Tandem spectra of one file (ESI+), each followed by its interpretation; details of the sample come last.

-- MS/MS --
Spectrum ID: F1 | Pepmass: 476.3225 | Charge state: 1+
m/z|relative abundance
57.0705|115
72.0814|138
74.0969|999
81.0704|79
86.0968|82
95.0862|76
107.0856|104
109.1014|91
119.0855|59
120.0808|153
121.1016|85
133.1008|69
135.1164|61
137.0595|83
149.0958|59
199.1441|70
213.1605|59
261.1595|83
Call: Fragments with one fitting formula: 120.0808 C8H10N+, 119.0855 C9H11+, 109.1014 C8H13+, 107.0856 C8H11+, 86.0968 C5H12N+, 81.0704 C6H9+. Retention time: 488 s.

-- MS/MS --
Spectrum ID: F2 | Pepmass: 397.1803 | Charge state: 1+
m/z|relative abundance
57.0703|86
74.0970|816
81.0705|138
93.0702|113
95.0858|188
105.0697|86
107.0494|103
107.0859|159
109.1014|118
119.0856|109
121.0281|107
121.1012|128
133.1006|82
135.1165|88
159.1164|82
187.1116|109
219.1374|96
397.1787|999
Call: Fragments with one fitting formula: 121.0281 C7H5O2+, 119.0856 C9H11+, 109.1014 C8H13+, 107.0859 C8H11+, 107.0494 C7H7O+, 105.0697 C8H9+, 95.0858 C7H11+, 93.0702 C7H9+. Retention time: 489 s.

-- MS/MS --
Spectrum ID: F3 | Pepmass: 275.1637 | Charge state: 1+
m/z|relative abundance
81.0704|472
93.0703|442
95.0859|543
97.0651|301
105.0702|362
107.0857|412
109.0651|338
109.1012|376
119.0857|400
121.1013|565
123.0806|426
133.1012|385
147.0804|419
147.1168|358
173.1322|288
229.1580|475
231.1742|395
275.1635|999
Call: Precursor loses CO2 to 231.1742, CH2O2 to 229.1580. Likely formula C17H22O3 ([M+H]+, ion C17H23O3+). Confidence 0.74. Retention time: 492 s.
Possible structures for C17H22O3 [M+H]+ (probability): Podocarpic acid, CC1(C(=O)O)CCCC2(C)c3cc(O)ccc3CCC12, p=0.26; something else, p=0.74

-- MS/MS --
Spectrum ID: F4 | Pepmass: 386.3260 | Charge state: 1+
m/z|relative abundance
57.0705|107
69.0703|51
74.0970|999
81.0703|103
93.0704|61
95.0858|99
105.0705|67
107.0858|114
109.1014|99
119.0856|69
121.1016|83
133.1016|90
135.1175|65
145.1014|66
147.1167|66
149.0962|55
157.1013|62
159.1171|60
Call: Best ion formula, uncertain: C22H44NO4+. This spectrum alone may not be enough to confirm it. Confidence 0.55. Retention time: 492 s.

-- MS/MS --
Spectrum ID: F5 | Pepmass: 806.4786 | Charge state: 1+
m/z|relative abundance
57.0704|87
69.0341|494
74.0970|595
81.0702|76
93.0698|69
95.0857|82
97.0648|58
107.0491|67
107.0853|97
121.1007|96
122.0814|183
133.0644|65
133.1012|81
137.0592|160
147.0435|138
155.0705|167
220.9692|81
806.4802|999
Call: Fragments with one fitting formula: 155.0705 C8H11O3+, 133.0644 C9H9O+, 122.0814 C4H12NO3+, 107.0853 C8H11+, 107.0491 C7H7O+, 95.0857 C7H11+, 93.0698 C7H9+, 81.0702 C6H9+. Retention time: 492 s.

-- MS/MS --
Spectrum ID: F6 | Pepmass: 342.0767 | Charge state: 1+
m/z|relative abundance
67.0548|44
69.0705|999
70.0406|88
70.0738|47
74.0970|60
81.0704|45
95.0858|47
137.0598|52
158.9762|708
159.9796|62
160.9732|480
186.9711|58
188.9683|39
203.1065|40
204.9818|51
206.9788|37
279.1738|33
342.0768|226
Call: [M+H]+ of C15H17Cl2N3O2, probably Propiconazole, CCCC1COC(Cn2cncn2)(c2ccc(Cl)cc2Cl)O1. Class: Benzene and substituted derivatives. Confidence 0.77. Retention time: 497 s.
Possible structures for C15H17Cl2N3O2 [M+H]+ (probability): Propiconazole, CCCC1COC(Cn2cncn2)(c2ccc(Cl)cc2Cl)O1, p=0.77; something else, p=0.23

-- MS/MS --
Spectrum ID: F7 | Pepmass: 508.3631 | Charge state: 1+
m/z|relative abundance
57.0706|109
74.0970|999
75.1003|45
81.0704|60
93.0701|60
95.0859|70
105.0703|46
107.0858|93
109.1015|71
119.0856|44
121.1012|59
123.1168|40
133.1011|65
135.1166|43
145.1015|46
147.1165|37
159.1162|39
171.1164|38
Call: Fragments with one fitting formula: 109.1015 C8H13+, 107.0858 C8H11+, 95.0859 C7H11+, 93.0701 C7H9+. Retention time: 500 s.

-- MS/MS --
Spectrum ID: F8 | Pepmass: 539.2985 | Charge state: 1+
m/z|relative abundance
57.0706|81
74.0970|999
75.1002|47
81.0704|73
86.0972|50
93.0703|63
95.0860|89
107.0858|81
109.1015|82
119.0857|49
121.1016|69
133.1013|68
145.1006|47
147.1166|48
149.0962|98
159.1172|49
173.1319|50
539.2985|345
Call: Fragments with one fitting formula: 109.1015 C8H13+, 107.0858 C8H11+, 95.0860 C7H11+, 93.0703 C7H9+. Retention time: 501 s.

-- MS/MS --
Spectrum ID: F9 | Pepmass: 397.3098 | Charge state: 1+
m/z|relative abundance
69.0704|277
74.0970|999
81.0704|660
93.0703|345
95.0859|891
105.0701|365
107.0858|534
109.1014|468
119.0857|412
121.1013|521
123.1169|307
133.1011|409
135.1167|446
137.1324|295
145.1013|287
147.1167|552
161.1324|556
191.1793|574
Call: Best ion formula, uncertain: C27H41O2+. Confidence 0.87. Retention time: 502 s.

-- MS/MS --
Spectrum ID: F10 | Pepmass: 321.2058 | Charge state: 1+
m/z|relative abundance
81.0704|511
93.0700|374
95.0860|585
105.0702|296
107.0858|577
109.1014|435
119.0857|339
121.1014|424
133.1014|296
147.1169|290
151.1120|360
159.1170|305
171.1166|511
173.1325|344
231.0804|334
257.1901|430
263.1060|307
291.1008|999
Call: Precursor loses CH2O2 + H2O to 257.1901. Likely formula C19H28O4 ([M+H]+, ion C19H29O4+). Confidence 0.77. Retention time: 502 s.
Possible structures for C19H28O4 [M+H]+ (probability): CC1(C(=O)O)CCCC2(C)C3CCC4(O)CC3(CCC12)CC4=O, p=0.09; 3-HYDROXY-4-(SUCCIN-2-YL)-CARYOLANE delta-LACTONE, CC12CCC3C(CC3(C)C)C3(C1)OC(=O)CC(C(=O)O)C3CC2, p=0.03; CC1(C(=O)O)CCCC2(C)C3CCC4CC3(CCC12)CC(=O)O4, p=0.03; something else, p=0.85

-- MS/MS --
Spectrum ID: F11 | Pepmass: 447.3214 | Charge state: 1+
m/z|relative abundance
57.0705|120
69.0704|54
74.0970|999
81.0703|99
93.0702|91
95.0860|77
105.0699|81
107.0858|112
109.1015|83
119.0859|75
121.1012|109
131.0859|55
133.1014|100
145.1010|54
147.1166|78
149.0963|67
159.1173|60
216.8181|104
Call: Best ion formula, uncertain: C26H43N2O4+. Confidence 0.60. Retention time: 504 s.

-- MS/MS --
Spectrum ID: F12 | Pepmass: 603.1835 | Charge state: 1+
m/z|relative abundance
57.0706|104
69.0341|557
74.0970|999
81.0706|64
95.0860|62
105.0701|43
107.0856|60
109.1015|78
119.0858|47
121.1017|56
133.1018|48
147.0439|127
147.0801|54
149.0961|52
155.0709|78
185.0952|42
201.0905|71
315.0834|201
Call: Fragments with one fitting formula: 147.0801 C10H11O+, 109.1015 C8H13+, 107.0856 C8H11+, 95.0860 C7H11+. Retention time: 504 s.

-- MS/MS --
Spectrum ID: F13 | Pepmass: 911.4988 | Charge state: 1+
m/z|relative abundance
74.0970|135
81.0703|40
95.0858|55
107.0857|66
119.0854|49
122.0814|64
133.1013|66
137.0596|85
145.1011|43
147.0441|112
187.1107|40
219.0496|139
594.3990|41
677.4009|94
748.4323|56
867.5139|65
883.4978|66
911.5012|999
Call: Fragments with one fitting formula: 122.0814 C4H12NO3+, 119.0854 C9H11+, 107.0857 C8H11+, 95.0858 C7H11+, 81.0703 C6H9+. Retention time: 509 s.

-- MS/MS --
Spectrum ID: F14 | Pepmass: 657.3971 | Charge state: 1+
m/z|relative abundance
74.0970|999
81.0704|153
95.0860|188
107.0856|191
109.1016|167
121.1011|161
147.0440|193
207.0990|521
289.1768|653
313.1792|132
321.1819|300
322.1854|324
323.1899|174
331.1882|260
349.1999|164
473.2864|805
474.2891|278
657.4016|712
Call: Likely formula C36H58O9 ([M+Na]+, ion C36H58NaO9+). Confidence 0.93. Retention time: 509 s.

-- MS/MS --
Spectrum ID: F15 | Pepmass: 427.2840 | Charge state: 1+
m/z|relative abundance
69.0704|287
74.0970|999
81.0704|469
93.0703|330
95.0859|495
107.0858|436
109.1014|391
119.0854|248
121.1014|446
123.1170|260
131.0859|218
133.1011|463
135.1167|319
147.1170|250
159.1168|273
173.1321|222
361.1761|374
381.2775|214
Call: Best ion formula, uncertain: C27H39O4+. Confidence 0.77. Retention time: 511 s.

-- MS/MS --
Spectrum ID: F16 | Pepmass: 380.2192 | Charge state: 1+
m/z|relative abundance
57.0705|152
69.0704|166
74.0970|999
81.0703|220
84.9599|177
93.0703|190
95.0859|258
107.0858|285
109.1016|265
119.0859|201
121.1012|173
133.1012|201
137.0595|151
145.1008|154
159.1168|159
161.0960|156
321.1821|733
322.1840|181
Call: Best ion formula, uncertain: C22H31NNaO3+. Another ion of the same compound would help confirm this. Confidence 0.86. Retention time: 511 s.

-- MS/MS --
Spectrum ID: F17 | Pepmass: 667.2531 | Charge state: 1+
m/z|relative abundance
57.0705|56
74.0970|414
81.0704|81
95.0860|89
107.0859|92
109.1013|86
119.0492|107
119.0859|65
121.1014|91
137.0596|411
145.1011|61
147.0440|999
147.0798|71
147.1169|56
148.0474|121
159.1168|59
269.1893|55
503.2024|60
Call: Fragments with one fitting formula: 119.0859 C9H11+, 109.1013 C8H13+, 107.0859 C8H11+, 95.0860 C7H11+. Retention time: 511 s.

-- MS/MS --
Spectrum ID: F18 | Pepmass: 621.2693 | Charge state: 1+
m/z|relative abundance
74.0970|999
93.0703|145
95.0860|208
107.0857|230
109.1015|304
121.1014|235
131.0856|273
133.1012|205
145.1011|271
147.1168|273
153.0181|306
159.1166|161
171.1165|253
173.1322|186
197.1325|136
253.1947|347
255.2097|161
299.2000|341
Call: Fragments with one fitting formula: 109.1015 C8H13+, 107.0857 C8H11+, 95.0860 C7H11+, 93.0703 C7H9+. Retention time: 512 s.

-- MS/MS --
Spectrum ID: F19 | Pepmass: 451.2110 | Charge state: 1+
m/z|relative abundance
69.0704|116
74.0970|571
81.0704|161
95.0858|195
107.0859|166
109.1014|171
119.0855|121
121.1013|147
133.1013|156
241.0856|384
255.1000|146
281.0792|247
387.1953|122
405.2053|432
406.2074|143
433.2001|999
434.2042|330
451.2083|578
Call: Precursor loses H2O to 433.2001, CH2O2 to 405.2053, CH2O2 + H2O to 387.1953. Fragments with one fitting formula: 119.0855 C9H11+, 109.1014 C8H13+, 107.0859 C8H11+, 95.0858 C7H11+, 81.0704 C6H9+. Retention time: 513 s.

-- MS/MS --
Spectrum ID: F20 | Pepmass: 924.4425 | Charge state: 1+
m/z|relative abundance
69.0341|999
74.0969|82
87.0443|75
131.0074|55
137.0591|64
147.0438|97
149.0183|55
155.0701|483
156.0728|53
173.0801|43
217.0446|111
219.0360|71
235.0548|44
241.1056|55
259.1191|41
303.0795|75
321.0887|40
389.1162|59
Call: Fragments with one fitting formula: 155.0701 C8H11O3+, 87.0443 C4H7O2+. Retention time: 517 s.

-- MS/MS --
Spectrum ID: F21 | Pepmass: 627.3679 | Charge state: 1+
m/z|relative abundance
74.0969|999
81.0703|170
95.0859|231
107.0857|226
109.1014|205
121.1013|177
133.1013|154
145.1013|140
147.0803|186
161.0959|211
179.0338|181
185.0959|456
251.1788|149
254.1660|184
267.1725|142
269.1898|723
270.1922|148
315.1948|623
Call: Fragments with one fitting formula: 109.1014 C8H13+, 107.0857 C8H11+, 95.0859 C7H11+, 81.0703 C6H9+. Retention time: 518 s.

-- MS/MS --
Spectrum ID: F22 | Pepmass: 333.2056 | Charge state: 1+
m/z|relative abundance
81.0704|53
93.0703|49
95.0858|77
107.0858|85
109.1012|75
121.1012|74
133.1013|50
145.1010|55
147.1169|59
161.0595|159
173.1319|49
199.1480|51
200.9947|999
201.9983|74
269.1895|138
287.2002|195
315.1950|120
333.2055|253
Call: Precursor loses H2O to 315.1950, CH2O2 to 287.2002, CH2O2 + H2O to 269.1895. Likely formula C20H28O4 ([M+H]+, ion C20H29O4+). Much of the strong signal is not assigned to this ion. Retention time: 520 s.

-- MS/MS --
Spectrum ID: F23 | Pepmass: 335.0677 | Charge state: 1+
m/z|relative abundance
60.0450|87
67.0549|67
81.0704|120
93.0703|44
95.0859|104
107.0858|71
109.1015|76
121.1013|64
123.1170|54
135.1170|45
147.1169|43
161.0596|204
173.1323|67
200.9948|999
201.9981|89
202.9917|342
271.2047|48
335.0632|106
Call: Best ion formula, uncertain: C17H16ClO5+. Confidence 0.60. Retention time: 523 s.

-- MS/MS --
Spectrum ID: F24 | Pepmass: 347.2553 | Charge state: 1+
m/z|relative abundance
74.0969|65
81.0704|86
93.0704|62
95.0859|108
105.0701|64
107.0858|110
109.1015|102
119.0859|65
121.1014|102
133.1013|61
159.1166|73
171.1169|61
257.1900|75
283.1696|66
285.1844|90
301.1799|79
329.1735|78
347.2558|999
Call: Best ion formula, uncertain: C20H36NaO3+. Another ion of the same compound would help confirm this. Confidence 0.58. Retention time: 523 s.

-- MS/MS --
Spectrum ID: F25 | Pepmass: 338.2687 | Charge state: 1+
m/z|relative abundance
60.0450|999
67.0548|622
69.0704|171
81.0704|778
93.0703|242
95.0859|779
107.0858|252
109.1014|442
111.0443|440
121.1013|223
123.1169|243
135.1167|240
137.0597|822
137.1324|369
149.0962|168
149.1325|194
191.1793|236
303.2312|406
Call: Precursor loses H2O + NH3 to 303.2312. Composition C20H36NO3+; not identified further. This scan alone may not settle the call. Confidence 0.98. Retention time: 524 s.

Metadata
Source given for the study: environmental samples
MS platform: Q Exactive HF
Preparation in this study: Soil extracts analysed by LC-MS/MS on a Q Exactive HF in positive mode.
Sample: method: positive mode LC-MS/MS, Q Exactive HF; material: forest soil; setting: forest
Data set: Tuebingen Forest Soil Meta-Metabolome
